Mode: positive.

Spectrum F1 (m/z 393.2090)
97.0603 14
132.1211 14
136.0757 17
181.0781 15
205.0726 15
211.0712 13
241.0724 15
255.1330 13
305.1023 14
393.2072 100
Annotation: Ion formula C16H34NaO9+; adduct and structure open. Another ion of the same compound would help confirm this. Much of the strong signal is not assigned to this ion. tR 2.4 min.

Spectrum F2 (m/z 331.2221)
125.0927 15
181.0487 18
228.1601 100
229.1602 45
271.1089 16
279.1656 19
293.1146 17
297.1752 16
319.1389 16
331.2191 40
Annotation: Formula: undetermined. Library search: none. tR 2.5 min.

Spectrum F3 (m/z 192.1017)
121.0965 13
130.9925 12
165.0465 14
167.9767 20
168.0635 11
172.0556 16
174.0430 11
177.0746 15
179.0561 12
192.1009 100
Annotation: Best ion formula, uncertain: C11H14NO2+. This scan alone may not settle the call. Much of the strong signal is not assigned to this ion. tR 2.5 min.

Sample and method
Source: Homo sapiens
Mass spectrometer: maXis
Extract: ethanol-water (1:1)
Method: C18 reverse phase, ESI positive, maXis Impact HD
Material: skin swab, palm
Clinical group: healthy
Project: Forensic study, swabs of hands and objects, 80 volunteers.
